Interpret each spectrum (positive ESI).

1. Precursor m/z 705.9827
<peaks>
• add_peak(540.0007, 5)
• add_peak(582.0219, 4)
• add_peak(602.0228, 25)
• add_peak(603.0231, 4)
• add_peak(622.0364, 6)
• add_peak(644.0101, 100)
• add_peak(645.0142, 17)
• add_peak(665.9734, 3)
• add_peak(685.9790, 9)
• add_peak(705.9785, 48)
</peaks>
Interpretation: Unassigned. tR 1.7 min.

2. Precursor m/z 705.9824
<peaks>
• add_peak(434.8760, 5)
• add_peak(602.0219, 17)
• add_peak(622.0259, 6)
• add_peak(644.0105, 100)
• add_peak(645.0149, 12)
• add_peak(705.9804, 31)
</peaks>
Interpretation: Not annotated. tR 2.2 min.

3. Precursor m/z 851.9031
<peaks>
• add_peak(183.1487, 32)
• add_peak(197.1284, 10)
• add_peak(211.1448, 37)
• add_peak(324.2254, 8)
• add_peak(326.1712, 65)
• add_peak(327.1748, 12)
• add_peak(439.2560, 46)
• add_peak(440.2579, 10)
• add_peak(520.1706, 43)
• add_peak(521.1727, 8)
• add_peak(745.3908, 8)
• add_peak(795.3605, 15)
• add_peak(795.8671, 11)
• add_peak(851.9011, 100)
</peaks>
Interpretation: Not annotated. tR 2.6 min.

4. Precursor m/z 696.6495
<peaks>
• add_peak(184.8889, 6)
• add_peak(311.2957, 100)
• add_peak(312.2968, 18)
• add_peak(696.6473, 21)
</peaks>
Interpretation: Best ion formula, uncertain: C43H86NO5+. Confidence 0.89. tR 7.3 min.

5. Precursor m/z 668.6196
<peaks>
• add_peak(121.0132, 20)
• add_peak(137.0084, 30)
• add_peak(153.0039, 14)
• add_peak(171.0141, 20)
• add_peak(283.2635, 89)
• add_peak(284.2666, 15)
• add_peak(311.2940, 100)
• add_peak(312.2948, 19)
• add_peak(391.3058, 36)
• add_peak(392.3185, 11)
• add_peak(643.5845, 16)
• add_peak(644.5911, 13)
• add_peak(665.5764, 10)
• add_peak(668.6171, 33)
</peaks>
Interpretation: Best ion formula, uncertain: C41H82NO5+. tR 7.4 min.

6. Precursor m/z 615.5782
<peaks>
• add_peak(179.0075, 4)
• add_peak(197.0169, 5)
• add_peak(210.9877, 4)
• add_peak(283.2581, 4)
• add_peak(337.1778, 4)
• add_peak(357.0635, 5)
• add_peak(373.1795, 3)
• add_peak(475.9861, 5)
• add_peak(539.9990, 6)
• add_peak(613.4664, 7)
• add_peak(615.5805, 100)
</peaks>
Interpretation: The ion is C38H76N2NaO2+. Another ion of the same compound would help confirm this. tR 7.8 min.

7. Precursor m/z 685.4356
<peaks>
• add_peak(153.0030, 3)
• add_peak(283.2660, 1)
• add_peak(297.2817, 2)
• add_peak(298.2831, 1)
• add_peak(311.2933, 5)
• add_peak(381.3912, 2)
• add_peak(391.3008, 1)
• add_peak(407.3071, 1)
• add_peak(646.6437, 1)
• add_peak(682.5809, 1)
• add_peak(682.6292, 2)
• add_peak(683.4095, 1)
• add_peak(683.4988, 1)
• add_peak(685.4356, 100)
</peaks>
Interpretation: Best ion formula, uncertain: C42H63NaO4P+. Another ion of the same compound would help confirm this. tR 7.9 min.

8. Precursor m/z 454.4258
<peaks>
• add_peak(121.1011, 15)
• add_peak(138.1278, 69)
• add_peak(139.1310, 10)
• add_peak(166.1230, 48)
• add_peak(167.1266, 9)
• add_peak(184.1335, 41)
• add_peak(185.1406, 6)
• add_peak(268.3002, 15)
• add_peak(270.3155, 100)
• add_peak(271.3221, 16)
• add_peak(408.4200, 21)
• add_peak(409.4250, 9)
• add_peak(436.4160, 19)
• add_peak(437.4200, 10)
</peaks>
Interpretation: Main product ions: 436.4160 C28H54NO2+, 408.4200 C27H54NO+, 270.3155 C18H40N+, 184.1335 C10H18NO2+, 166.1230 C10H16NO+, 138.1278 C9H16N+. Tentatively 10-(octadecylamino)-10-oxodecanoic acid, CCCCCCCCCCCCCCCCCCNC(=O)CCCCCCCCC(=O)O or a related isomer (C28H55NO3, [M+H]+). Class: Fatty Acyls. Confidence 0.69. tR 7.9 min.
Candidates for C28H55NO3 [M+H]+, with the chance of each: 69% 10-(octadecylamino)-10-oxodecanoic acid, CCCCCCCCCCCCCCCCCCNC(=O)CCCCCCCCC(=O)O; 31% none of these

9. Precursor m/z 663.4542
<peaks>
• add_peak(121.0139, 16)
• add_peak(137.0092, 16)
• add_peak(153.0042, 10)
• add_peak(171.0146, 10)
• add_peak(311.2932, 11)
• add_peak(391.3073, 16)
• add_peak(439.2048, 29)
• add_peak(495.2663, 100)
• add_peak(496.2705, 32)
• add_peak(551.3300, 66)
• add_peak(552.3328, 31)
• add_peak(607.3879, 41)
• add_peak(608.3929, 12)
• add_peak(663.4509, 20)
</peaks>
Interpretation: Peaks explained: 551.3300 C34H48O4P+, 495.2663 C30H40O4P+. Likely Tris(2,4-di-tert-butylphenyl)phosphate, CC(C)(C)c1ccc(OP(=O)(Oc2ccc(C(C)(C)C)cc2C(C)(C)C)Oc2ccc(C(C)(C)C)cc2C(C)(C)C)c(C(C)(C)C)c1 (C42H63O4P, [M+H]+). Class: Organic phosphoric acids and derivatives. Confidence 0.81. tR 8.0 min.
Candidates for C42H63O4P [M+H]+, with the chance of each: 81% Tris(2,4-di-tert-butylphenyl)phosphate, CC(C)(C)c1ccc(OP(=O)(Oc2ccc(C(C)(C)C)cc2C(C)(C)C)Oc2ccc(C(C)(C)C)cc2C(C)(C)C)c(C(C)(C)C)c1; 19% none of these

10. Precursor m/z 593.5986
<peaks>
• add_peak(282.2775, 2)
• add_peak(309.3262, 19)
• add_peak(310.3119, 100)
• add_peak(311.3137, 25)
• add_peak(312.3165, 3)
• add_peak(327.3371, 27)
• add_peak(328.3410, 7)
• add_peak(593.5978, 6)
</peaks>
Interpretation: Likely CCCCCCCCCCCCCCCCCC(=O)NCCNC(=O)CCCCCCCCCCCCCCCCC or a close isomer (C38H76N2O2, [M+H]+). Class: Fatty Acyls. Confidence 0.75. tR 8.0 min.
Candidates for C38H76N2O2 [M+H]+, with the chance of each: 75% CCCCCCCCCCCCCCCCCC(=O)NCCNC(=O)CCCCCCCCCCCCCCCCC; 25% none of these

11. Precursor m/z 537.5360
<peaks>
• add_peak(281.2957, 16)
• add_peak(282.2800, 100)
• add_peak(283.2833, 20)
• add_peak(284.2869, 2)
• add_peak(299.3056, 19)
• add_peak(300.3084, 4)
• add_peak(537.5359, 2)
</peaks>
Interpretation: Fragments: 299.3056 C18H39N2O+, 282.2800 C18H36NO+, 281.2957 C18H37N2+. Tentatively N-[2-(hexadecanoylamino)ethyl]hexadecanamide, CCCCCCCCCCCCCCCC(=O)NCCNC(=O)CCCCCCCCCCCCCCC or a related isomer (C34H68N2O2, [M+H]+). Class: Fatty Acyls. Confidence 0.68. tR 8.1 min.
Candidates for C34H68N2O2 [M+H]+, with the chance of each: 68% N-[2-(hexadecanoylamino)ethyl]hexadecanamide, CCCCCCCCCCCCCCCC(=O)NCCNC(=O)CCCCCCCCCCCCCCC; 32% none of these

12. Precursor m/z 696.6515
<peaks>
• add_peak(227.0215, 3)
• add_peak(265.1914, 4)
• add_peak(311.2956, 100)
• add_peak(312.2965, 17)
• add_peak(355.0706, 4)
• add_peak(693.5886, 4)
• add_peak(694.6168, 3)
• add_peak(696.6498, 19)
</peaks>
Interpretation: Best ion formula, uncertain: C43H86NO5+. Confidence 0.78. tR 8.2 min.
Candidates for C43H86NO5 [M]+, with the chance of each: 35% 2-hydroxyethyl-methyl-bis(2-octadecanoyloxyethyl)azanium, CCCCCCCCCCCCCCCCCC(=O)OCC[N+](C)(CCO)CCOC(=O)CCCCCCCCCCCCCCCCC; 65% none of these

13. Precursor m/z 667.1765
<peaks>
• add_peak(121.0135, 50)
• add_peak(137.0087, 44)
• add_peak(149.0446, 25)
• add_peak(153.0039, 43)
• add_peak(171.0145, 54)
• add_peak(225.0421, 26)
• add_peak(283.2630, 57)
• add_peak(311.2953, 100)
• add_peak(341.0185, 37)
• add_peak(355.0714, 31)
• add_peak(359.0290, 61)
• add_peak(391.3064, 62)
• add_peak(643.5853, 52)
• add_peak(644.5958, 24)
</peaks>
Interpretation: Reads as siloxane background ion. A better scan would help confirm this. Confidence 0.93. tR 8.3 min.

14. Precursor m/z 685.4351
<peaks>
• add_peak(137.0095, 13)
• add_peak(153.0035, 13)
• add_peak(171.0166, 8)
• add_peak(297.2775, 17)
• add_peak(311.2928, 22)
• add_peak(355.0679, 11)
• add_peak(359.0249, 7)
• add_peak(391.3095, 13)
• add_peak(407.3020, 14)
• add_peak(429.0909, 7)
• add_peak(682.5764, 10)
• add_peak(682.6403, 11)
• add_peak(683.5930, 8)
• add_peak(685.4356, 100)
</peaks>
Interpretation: Best ion formula, uncertain: C42H63NaO4P+. Another ion of the same compound would help confirm this. tR 8.4 min.

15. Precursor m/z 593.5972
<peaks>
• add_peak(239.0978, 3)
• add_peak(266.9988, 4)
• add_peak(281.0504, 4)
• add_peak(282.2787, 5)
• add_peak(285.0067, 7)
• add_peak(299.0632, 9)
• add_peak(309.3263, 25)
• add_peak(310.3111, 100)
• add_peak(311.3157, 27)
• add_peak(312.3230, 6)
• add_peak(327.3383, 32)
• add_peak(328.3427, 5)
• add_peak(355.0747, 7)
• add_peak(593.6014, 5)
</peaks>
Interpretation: Tentatively CCCCCCCCCCCCCCCCCC(=O)NCCNC(=O)CCCCCCCCCCCCCCCCC or a related isomer (C38H76N2O2, [M+H]+). A better scan would help confirm this. Confidence 0.62. tR 8.5 min.
Candidates for C38H76N2O2 [M+H]+, with the chance of each: 62% CCCCCCCCCCCCCCCCCC(=O)NCCNC(=O)CCCCCCCCCCCCCCCCC; 4% N-(2-aminoethyl)-N-octadecanoyloctadecanamide, CCCCCCCCCCCCCCCCCC(=O)N(CCN)C(=O)CCCCCCCCCCCCCCCCC; 34% none of these

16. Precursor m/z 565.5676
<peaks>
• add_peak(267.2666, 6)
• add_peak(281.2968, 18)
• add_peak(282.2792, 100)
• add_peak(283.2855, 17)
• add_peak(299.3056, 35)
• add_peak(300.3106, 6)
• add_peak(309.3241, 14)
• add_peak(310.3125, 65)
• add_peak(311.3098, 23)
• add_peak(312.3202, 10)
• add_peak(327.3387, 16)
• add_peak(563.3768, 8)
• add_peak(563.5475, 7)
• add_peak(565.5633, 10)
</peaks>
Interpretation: Best ion formula, uncertain: C36H73N2O2+. Another ion of the same compound would help confirm this. Confidence 0.78. tR 8.6 min.

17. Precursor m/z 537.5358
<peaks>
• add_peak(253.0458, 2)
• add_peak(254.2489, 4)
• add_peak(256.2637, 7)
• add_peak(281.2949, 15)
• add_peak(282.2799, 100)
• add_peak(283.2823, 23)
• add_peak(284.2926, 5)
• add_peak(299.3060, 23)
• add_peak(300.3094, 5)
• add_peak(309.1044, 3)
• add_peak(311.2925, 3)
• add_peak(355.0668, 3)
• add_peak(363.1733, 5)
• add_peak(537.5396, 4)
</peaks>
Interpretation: Ion C34H69N2O2+, likely [M+H]+ of C34H68N2O2; structure open. A better scan would help confirm this. Confidence 0.72. tR 8.6 min.
Candidates for C34H68N2O2 [M+H]+, with the chance of each: 25% N-[2-(hexadecanoylamino)ethyl]hexadecanamide, CCCCCCCCCCCCCCCC(=O)NCCNC(=O)CCCCCCCCCCCCCCC; 4% 2-hexyl-N-[2-(2-hexyldecanoylamino)ethyl]decanamide, CCCCCCCCC(CCCCCC)C(=O)NCCNC(=O)C(CCCCCC)CCCCCCCC; 71% none of these

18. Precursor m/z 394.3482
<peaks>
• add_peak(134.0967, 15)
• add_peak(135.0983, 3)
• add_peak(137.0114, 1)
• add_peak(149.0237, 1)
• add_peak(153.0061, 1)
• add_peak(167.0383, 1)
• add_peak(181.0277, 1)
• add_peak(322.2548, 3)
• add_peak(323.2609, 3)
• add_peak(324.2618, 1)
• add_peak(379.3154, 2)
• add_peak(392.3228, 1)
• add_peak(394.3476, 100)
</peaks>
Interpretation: Likely DODPA, CC(C)(C)CC(C)(C)c1ccc(Nc2ccc(C(C)(C)CC(C)(C)C)cc2)cc1 (C28H43N, [M+H]+). Class: Benzene and substituted derivatives. A better scan would help confirm this. Confidence 0.72. tR 8.7 min.
Candidates for C28H43N [M+H]+, with the chance of each: 72% DODPA, CC(C)(C)CC(C)(C)c1ccc(Nc2ccc(C(C)(C)CC(C)(C)C)cc2)cc1; 7% CCC(C)CC(C)(C)c1ccc(Nc2ccc(C(C)(C)CC(C)(C)C)cc2)cc1; 21% none of these

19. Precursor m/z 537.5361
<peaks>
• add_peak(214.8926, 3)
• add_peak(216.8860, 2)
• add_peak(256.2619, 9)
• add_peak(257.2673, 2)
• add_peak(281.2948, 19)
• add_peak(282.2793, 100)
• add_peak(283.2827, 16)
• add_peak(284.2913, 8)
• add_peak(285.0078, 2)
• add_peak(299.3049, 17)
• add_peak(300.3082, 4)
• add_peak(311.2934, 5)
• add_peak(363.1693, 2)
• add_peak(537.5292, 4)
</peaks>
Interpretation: Ion C34H69N2O2+, likely [M+H]+ of C34H68N2O2; structure open. A better scan would help confirm this. Confidence 0.73. tR 9.1 min.
Candidates for C34H68N2O2 [M+H]+, with the chance of each: 25% N-[2-(hexadecanoylamino)ethyl]hexadecanamide, CCCCCCCCCCCCCCCC(=O)NCCNC(=O)CCCCCCCCCCCCCCC; 6% 2-hexyl-N-[2-(2-hexyldecanoylamino)ethyl]decanamide, CCCCCCCCC(CCCCCC)C(=O)NCCNC(=O)C(CCCCCC)CCCCCCCC; 69% none of these

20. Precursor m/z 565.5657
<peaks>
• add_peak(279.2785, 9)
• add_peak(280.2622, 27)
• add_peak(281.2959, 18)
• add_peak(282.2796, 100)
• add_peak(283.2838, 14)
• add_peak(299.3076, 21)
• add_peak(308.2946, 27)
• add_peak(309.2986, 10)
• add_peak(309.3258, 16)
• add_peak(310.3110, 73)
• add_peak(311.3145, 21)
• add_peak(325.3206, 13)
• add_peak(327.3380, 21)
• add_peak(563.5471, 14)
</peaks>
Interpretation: Tentatively N-[2-(hexadecanoylamino)ethyl]octadecanamide, CCCCCCCCCCCCCCCCCC(=O)NCCNC(=O)CCCCCCCCCCCCCCC or a related isomer (C36H72N2O2, [M+H]+). A better scan would help confirm this. Confidence 0.69. tR 9.2 min.
Candidates for C36H72N2O2 [M+H]+, with the chance of each: 69% N-[2-(hexadecanoylamino)ethyl]octadecanamide, CCCCCCCCCCCCCCCCCC(=O)NCCNC(=O)CCCCCCCCCCCCCCC; 31% none of these

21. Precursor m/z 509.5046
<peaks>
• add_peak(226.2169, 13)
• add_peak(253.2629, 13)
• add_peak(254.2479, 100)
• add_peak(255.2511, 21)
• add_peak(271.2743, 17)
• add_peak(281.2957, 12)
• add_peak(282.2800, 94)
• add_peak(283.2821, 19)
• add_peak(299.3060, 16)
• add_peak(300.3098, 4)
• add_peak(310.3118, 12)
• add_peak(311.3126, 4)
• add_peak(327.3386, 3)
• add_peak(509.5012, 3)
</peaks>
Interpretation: Peaks explained: 310.3118 C20H40NO+, 299.3060 C18H39N2O+, 282.2800 C18H36NO+, 271.2743 C16H35N2O+, 254.2479 C16H32NO+, 226.2169 C14H28NO+. Tentatively N-[2-(tetradecanoylamino)ethyl]hexadecanamide, CCCCCCCCCCCCCCCC(=O)NCCNC(=O)CCCCCCCCCCCCC or a related isomer (C32H64N2O2, [M+H]+). Class: Fatty Acyls. Confidence 0.50. tR 9.5 min.
Candidates for C32H64N2O2 [M+H]+, with the chance of each: 50% N-[2-(tetradecanoylamino)ethyl]hexadecanamide, CCCCCCCCCCCCCCCC(=O)NCCNC(=O)CCCCCCCCCCCCC; 50% none of these

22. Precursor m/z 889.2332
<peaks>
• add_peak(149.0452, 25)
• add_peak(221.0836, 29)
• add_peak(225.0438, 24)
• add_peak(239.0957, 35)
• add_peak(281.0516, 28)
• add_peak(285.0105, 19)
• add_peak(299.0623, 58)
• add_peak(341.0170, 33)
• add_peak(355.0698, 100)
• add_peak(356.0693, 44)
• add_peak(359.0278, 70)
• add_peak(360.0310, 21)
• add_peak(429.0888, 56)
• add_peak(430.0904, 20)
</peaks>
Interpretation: Not annotated. tR 9.7 min.

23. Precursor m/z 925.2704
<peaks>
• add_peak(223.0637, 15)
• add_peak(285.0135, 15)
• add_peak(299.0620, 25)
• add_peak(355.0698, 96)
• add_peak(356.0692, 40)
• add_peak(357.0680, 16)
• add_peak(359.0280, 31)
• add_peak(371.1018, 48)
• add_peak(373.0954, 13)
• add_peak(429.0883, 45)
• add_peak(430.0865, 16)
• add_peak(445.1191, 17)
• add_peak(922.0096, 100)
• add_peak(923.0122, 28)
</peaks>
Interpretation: Reads as siloxane background ion. Confidence 0.95. tR 9.7 min.

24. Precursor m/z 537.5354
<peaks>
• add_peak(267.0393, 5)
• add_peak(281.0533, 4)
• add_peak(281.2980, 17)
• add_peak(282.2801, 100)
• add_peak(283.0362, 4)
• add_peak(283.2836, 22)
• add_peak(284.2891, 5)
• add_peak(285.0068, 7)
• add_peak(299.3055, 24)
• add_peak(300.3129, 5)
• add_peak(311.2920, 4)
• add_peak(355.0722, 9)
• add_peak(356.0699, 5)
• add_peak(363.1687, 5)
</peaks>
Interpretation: Best ion formula, uncertain: C34H69N2O2+. A better scan would help confirm this. Confidence 0.85. tR 9.8 min.
Candidates for C34H68N2O2 [M+H]+, with the chance of each: 32% N-[2-(hexadecanoylamino)ethyl]hexadecanamide, CCCCCCCCCCCCCCCC(=O)NCCNC(=O)CCCCCCCCCCCCCCC; 4% 2-hexyl-N-[2-(2-hexyldecanoylamino)ethyl]decanamide, CCCCCCCCC(CCCCCC)C(=O)NCCNC(=O)C(CCCCCC)CCCCCCCC; 64% none of these

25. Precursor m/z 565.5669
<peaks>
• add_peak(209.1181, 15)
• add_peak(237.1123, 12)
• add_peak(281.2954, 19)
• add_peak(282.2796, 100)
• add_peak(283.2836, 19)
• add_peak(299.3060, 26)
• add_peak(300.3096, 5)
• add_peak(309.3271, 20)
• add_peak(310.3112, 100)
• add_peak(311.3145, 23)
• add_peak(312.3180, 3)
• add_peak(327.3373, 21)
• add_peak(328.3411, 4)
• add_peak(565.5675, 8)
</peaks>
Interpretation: Fragment formulas: 327.3373 C20H43N2O+, 310.3112 C20H40NO+, 309.3271 C20H41N2+, 299.3060 C18H39N2O+, 282.2796 C18H36NO+, 281.2954 C18H37N2+. Likely N-[2-(hexadecanoylamino)ethyl]octadecanamide, CCCCCCCCCCCCCCCCCC(=O)NCCNC(=O)CCCCCCCCCCCCCCC or a close isomer (C36H72N2O2, [M+H]+). Class: Fatty Acyls. Confidence 0.73. tR 9.8 min.
Candidates for C36H72N2O2 [M+H]+, with the chance of each: 73% N-[2-(hexadecanoylamino)ethyl]octadecanamide, CCCCCCCCCCCCCCCCCC(=O)NCCNC(=O)CCCCCCCCCCCCCCC; 27% none of these

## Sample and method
Run details: a blank or control run
